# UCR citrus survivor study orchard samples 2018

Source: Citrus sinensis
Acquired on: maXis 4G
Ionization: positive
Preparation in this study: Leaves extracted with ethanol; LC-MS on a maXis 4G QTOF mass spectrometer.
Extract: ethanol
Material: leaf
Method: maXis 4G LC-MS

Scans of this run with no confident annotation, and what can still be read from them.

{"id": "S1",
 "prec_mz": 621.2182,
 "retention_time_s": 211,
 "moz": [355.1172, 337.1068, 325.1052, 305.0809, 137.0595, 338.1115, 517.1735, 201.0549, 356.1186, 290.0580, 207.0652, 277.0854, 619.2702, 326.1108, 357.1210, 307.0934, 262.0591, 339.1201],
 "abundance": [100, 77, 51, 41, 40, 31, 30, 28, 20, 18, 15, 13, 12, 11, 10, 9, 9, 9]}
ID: [M+H]+ of C30H36O14; a weak lead is COc1cc(C2Oc3c(OC)cc(C=CC(=O)OCC4OC(OC(C)(C)C(=O)O)C(O)C(O)C4O)cc3C2CO)ccc1O or something close to it.
Possible structures for C30H36O14 [M+H]+ (probability): COc1cc(C2Oc3c(OC)cc(C=CC(=O)OCC4OC(OC(C)(C)C(=O)O)C(O)C(O)C4O)cc3C2CO)ccc1O: 0.56 | something else: 0.44
Peak assignments: 355.1172 C20H19O6+ | 339.1201 C20H19O5+ | 337.1068 C20H17O5+ | 325.1052 C19H17O5+ | 307.0934 C19H15O4+ | 305.0809 C19H13O4+ | 290.0580 C18H10O4+• | 277.0854 C18H13O3+ | 207.0652 C11H11O4+ | 201.0549 C12H9O3+ | 137.0595 C8H9O2+

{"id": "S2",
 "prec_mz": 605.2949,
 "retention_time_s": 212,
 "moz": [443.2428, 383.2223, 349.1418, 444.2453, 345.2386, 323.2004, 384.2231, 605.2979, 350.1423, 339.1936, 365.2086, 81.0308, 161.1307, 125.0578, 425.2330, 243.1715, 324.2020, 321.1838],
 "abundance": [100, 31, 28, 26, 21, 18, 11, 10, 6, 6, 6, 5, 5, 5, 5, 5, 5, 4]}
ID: C32H45O11+; most likely C32H44O11 as [M+H]+. No structure assigned.
Possible structures for C32H44O11 [M+H]+ (probability): CC(=O)OC1C(c2ccc(=O)oc2)C2(C)CCC3C(CCC4CC(OC5OC(CO)C(O)C(O)C5O)CCC43C)C23OC13: 0.23 | CC(=O)OC1CC2(O)C3CCC4=CC(OC5OC(CO)C(O)C(O)C5O)CCC4(C)C3CCC2(C)C1c1ccc(=O)oc1: 0.07 | something else: 0.70
Peak assignments: 605.2979 C32H45O11+ (precursor) | 443.2428 C26H35O6+ | 425.2330 C26H33O5+ | 383.2223 C24H31O4+ | 365.2086 C24H29O3+ | 345.2386 C22H33O3+ | 339.1936 C22H27O3+ | 323.2004 C22H27O2+ | 321.1838 C22H25O2+ | 243.1715 C17H23O+ | 161.1307 C12H17+

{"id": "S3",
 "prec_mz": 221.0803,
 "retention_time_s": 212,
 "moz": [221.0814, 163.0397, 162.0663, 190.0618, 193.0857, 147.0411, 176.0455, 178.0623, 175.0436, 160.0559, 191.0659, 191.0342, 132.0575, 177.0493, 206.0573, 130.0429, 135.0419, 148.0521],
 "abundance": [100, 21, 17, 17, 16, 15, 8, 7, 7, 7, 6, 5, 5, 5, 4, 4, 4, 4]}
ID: 3,4,5-Trimethoxycinnamic acid, COc1cc(C=CC(=O)O)cc(OC)c1OC; C12H14O5, [M+H-H2O]+. No standard was run.
Possible structures for C12H14O5 [M+H-H2O]+ (probability): 3,4,5-Trimethoxycinnamic acid, COc1cc(C=CC(=O)O)cc(OC)c1OC: 0.95 | something else: 0.05
Peak assignments: 221.0814 C12H13O4+ (precursor) | 206.0573 C11H10O4+• | 193.0857 C11H13O3+ (loss of CO) | 191.0342 C10H7O4+ (loss of C2H6) | 190.0618 C11H10O3+• | 178.0623 C10H10O3+• | 176.0455 C10H8O3+• | 162.0663 C10H10O2+• | 148.0521 C9H8O2+• | 132.0575 C9H8O+•

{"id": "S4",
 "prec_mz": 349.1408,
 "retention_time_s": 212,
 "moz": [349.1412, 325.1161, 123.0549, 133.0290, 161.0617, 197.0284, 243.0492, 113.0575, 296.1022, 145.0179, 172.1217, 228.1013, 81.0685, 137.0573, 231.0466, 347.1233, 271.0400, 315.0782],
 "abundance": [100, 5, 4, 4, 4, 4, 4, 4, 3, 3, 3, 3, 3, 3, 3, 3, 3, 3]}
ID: Best ion formula, uncertain: C20H22NaO4+. This scan alone may not settle the call.

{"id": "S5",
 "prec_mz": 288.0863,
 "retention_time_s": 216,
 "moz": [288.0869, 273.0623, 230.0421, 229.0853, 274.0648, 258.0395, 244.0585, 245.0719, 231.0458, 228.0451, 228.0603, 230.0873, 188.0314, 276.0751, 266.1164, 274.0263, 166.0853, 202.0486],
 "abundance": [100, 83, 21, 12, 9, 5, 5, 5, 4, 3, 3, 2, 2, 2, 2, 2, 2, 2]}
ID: C15H14NO5+; most likely C15H13NO5 as [M+H]+. No structure assigned. This scan alone may not settle the call.
Possible structures for C15H13NO5 [M+H]+ (probability): Citrusinine II, COc1c(O)cc(O)c2c(=O)c3cccc(O)c3n(C)c12: 0.22 | COc1c(O)cc(OC)c2c(=O)c3cccc(O)c3[nH]c12 (in silico): 0.04 | something else: 0.74
Peak assignments: 288.0869 C15H14NO5+ (precursor) | 273.0623 C14H11NO5+• | 258.0395 C13H8NO5+ (loss of C2H6) | 244.0585 C13H10NO4+ (loss of C2H4O) | 229.0853 C14H13O3+ (loss of CHNO2)

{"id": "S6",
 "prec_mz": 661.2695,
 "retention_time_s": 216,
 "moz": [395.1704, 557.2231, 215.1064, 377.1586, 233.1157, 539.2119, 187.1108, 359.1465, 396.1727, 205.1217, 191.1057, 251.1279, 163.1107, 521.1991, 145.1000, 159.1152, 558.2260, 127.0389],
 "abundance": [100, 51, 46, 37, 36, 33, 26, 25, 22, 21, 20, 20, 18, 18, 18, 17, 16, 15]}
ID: C30H45O16+; most likely C30H44O16 as [M+H]+. No structure assigned.
Peak assignments: 557.2231 C26H37O13+ | 539.2119 C26H35O12+ | 395.1704 C20H27O8+ | 377.1586 C20H25O7+ | 359.1465 C20H23O6+ | 251.1279 C14H19O4+ | 233.1157 C14H17O3+ | 215.1064 C14H15O2+ | 205.1217 C13H17O2+ | 191.1057 C12H15O2+ | 187.1108 C13H15O+ | 163.1107 C11H15O+ | 159.1152 C12H15+ | 145.1000 C11H13+ | 127.0389 C6H7O3+

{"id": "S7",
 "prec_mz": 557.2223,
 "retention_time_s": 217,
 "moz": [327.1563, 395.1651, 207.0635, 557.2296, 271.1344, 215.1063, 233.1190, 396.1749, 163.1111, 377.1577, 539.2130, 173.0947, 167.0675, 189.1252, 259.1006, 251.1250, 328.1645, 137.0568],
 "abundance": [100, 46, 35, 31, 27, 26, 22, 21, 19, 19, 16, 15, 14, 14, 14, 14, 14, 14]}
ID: Best ion formula, uncertain: C26H37O13+.
Peak assignments: 539.2130 C26H35O12+ (loss of H2O) | 396.1749 C20H28O8+• | 377.1577 C20H25O7+ | 328.1645 C20H24O4+• | 327.1563 C20H23O4+ | 259.1006 C8H19O9+ | 251.1250 C14H19O4+ | 215.1063 C14H15O2+ | 207.0635 C11H11O4+ | 189.1252 C13H17O+ | 173.0947 C12H13O+ | 163.1111 C11H15O+

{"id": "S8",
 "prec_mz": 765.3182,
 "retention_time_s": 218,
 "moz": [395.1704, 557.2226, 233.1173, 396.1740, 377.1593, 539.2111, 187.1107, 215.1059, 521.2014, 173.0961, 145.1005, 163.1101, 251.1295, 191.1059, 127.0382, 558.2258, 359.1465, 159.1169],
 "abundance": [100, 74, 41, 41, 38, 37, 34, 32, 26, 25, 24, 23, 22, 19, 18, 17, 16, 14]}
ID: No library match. No formula scored well. By mass alone: 159.1169 C12H15+, 145.1005 C11H13+.

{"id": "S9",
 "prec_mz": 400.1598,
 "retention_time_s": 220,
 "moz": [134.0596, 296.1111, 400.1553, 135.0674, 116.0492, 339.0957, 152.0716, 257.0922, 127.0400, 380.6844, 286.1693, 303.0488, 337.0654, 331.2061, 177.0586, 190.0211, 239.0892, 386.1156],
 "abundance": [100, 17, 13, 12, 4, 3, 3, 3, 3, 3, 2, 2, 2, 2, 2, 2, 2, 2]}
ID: Best ion formula, uncertain: C18H26NO9+.
Possible structures for C18H25NO9 [M+H]+ (probability): CNc1ccccc1C(=O)OCC1OC(OC(C)(C)C(=O)O)C(O)C(O)C1O (in silico): 0.11 | something else: 0.89
Peak assignments: 400.1553 C18H26NO9+ (precursor) | 296.1111 C14H18NO6+ | 135.0674 C8H9NO+• | 134.0596 C8H8NO+

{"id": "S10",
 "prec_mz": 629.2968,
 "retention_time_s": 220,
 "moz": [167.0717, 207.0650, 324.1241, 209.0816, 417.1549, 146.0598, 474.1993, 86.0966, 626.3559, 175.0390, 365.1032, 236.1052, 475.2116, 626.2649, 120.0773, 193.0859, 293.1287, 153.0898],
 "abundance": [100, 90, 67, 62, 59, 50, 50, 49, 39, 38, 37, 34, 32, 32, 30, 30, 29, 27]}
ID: Best ion formula, uncertain: C35H41N4O7+. This scan alone may not settle the call.
Peak assignments: 475.2116 C29H31O6+ | 474.1993 C27H28N3O5+ | 417.1549 C23H21N4O4+ | 365.1032 C22H13N4O2+ | 324.1241 C22H16N2O+• | 293.1287 C18H17N2O2+ | 236.1052 C16H14NO+ | 209.0816 C12H9N4+ | 193.0859 C11H13O3+ | 175.0390 C10H7O3+ | 167.0717 C12H9N+• | 153.0898 C9H13O2+ | 146.0598 C9H8NO+ | 86.0966 C5H12N+

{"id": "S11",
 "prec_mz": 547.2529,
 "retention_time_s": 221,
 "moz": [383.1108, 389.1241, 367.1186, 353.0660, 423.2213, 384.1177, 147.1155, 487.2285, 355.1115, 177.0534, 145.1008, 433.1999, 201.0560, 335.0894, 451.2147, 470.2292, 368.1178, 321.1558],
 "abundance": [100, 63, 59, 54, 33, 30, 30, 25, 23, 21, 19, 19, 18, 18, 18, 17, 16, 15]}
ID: The ion is C29H39O10+. This scan alone may not settle the call. Some main peaks are unassigned, so the spectrum may be mixed.

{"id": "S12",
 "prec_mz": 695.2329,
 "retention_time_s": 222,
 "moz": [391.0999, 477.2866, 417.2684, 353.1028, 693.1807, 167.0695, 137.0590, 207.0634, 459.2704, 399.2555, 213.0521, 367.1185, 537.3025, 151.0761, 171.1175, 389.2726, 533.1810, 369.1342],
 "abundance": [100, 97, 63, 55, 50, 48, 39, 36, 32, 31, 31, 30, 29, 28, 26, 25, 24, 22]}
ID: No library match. No formula scored well. Losses from the precursor: C6H10O5 to 533.1810.

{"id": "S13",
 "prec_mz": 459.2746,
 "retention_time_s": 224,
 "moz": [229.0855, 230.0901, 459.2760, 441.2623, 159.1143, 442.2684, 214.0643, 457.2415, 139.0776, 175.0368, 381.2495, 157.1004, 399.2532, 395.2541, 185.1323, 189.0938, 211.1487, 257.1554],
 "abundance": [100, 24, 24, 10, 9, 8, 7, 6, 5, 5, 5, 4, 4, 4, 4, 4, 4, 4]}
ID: Best ion formula, uncertain: C27H39O6+. This scan alone may not settle the call.
Peak assignments: 459.2760 C27H39O6+ (precursor) | 441.2623 C27H37O5+ (loss of H2O) | 399.2532 C25H35O4+ (loss of C2H4O2) | 395.2541 C26H35O3+ (loss of CH2O2 + H2O) | 229.0855 C14H13O3+ | 157.1004 C12H13+

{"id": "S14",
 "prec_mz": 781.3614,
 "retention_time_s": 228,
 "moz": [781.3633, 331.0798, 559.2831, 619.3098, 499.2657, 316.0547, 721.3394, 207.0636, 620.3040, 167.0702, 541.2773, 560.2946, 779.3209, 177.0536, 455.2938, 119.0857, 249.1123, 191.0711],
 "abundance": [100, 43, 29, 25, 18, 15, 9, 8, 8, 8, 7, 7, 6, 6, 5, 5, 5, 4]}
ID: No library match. No formula scored well. Losses from the precursor: C2H4O2 to 721.3394, C6H10O5 to 619.3098. By mass alone: 119.0857 C9H11+.

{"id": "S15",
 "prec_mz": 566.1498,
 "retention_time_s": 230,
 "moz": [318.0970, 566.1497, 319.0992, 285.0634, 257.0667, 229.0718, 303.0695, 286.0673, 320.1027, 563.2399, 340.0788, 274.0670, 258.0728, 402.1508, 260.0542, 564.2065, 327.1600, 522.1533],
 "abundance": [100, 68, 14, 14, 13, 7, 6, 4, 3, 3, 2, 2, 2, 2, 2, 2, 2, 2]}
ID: C25H28NO14+; most likely C25H27NO14 as [M+H]+. No structure assigned.
Peak assignments: 566.1497 C25H28NO14+ (precursor) | 318.0970 C16H16NO6+ | 303.0695 C12H15O9+ | 285.0634 C15H11NO5+• | 257.0667 C14H11NO4+•

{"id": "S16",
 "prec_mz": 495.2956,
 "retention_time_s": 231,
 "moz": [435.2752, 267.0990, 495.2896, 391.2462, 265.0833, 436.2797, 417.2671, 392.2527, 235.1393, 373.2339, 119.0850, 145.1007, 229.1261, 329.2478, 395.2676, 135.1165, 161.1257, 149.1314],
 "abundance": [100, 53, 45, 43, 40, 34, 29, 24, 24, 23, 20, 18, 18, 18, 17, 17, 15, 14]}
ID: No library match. Tentative formulas, best first: C28H39N4O4+ 0.19. Losses from the precursor: C2H4O2 to 435.2752. By mass alone: 149.1314 C11H17+, 145.1007 C11H13+, 135.1165 C10H15+, 119.0850 C9H11+.

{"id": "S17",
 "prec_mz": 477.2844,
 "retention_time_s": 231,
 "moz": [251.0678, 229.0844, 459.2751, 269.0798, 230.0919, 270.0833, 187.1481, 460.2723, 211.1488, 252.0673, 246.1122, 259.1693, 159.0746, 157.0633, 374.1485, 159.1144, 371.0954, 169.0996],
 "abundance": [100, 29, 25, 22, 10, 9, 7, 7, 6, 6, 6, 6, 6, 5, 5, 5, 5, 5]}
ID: Best ion formula, uncertain: C27H41O7+. This scan alone may not settle the call.
Peak assignments: 459.2751 C27H39O6+ (loss of H2O) | 259.1693 C17H23O2+ | 251.0678 C16H11O3+ | 229.0844 C14H13O3+ | 187.1481 C14H19+ | 169.0996 C13H13+ | 157.0633 C11H9O+

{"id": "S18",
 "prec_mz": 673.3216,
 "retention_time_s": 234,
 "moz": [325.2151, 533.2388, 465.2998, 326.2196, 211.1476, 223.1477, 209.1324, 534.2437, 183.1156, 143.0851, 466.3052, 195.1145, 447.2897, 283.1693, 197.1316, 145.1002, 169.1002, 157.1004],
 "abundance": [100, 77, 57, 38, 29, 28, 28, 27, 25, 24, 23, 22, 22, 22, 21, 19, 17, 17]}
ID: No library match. No formula scored well. By mass alone: 169.1002 C13H13+, 157.1004 C12H13+, 145.1002 C11H13+, 143.0851 C11H11+.

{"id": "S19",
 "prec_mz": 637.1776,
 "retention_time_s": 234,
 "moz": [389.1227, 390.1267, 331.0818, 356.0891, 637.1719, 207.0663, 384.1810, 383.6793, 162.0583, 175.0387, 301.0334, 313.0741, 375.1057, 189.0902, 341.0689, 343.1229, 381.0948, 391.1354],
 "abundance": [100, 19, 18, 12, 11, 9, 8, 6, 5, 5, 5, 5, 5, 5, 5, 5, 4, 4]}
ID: C29H33O16+; most likely C29H32O16 as [M+H]+. No structure assigned.
Peak assignments: 637.1719 C29H33O16+ (precursor) | 391.1354 C20H23O8+ | 389.1227 C20H21O8+ | 381.0948 C21H17O7+ | 375.1057 C19H19O8+ | 356.0891 C19H16O7+• | 343.1229 C12H23O11+ | 341.0689 C11H17O12+ | 331.0818 C17H15O7+ | 313.0741 C10H17O11+ | 301.0334 C15H9O7+ | 189.0902 C12H13O2+ | 175.0387 C10H7O3+

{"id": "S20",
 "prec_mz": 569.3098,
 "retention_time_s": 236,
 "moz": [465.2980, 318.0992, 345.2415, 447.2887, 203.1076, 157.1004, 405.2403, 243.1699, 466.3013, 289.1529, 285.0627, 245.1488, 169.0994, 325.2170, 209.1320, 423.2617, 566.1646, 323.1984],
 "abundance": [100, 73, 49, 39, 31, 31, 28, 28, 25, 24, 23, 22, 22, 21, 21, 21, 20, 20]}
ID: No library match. No formula scored well. By mass alone: 157.1004 C12H13+.

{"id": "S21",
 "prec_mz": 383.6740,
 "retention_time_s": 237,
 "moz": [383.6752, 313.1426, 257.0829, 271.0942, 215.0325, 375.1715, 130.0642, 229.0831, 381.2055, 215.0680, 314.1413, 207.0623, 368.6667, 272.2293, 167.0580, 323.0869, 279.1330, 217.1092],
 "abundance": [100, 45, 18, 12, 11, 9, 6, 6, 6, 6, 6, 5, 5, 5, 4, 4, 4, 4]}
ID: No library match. No formula scored well. By mass alone: 130.0642 C9H8N+.

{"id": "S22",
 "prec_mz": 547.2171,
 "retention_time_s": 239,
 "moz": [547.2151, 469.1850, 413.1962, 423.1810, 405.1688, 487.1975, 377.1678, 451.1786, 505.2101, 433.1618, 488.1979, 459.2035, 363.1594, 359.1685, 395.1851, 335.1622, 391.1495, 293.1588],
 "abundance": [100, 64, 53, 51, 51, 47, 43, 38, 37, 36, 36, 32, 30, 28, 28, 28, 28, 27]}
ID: C28H35O11+; most likely C28H34O11 as [M+H]+. No structure assigned.
Peak assignments: 547.2151 C28H35O11+ (precursor) | 487.1975 C26H31O9+ (loss of C2H4O2) | 469.1850 C26H29O8+ (loss of C2H6O3) | 433.1618 C26H25O6+ | 423.1810 C25H27O6+ | 413.1962 C24H29O6+ | 405.1688 C25H25O5+ | 395.1851 C24H27O5+ | 363.1594 C23H23O4+ | 359.1685 C17H27O8+ | 335.1622 C22H23O3+ | 293.1588 C13H25O7+

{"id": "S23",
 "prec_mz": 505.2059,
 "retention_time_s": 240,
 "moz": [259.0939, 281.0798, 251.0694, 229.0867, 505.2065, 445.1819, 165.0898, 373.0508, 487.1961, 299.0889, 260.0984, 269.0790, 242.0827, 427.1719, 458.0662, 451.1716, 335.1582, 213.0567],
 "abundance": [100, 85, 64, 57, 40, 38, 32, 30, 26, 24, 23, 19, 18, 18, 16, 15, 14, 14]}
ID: Best ion formula, uncertain: C26H33O10+. This scan alone may not settle the call.
Peak assignments: 505.2065 C26H33O10+ (precursor) | 487.1961 C26H31O9+ (loss of H2O) | 451.1716 C26H27O7+ (loss of 3 H2O) | 445.1819 C24H29O8+ (loss of C2H4O2) | 427.1719 C24H27O7+ (loss of C2H6O3) | 299.0889 C17H15O5+ | 281.0798 C17H13O4+ | 269.0790 C16H13O4+ | 259.0939 C15H15O4+ | 251.0694 C16H11O3+ | 165.0898 C10H13O2+

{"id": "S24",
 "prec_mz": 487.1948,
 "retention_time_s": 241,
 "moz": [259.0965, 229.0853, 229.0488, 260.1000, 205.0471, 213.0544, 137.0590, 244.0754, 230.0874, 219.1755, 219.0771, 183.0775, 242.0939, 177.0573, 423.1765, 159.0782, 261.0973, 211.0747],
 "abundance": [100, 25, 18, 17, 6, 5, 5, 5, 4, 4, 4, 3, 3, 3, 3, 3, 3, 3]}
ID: Best ion formula, uncertain: C26H31O9+. This ion alone may not settle the call.
Peak assignments: 259.0965 C15H15O4+ | 229.0853 C14H13O3+ | 229.0488 C13H9O4+ | 213.0544 C13H9O3+ | 137.0590 C8H9O2+

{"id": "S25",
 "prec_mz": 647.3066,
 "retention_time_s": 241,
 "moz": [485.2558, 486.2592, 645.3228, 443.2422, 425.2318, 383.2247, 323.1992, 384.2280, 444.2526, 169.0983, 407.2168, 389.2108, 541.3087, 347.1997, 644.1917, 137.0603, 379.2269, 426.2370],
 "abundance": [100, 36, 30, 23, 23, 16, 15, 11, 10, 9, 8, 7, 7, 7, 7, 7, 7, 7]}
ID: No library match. No formula scored well. Losses from the precursor: C6H10O5 to 485.2558, C12H20O10 to 323.1992.
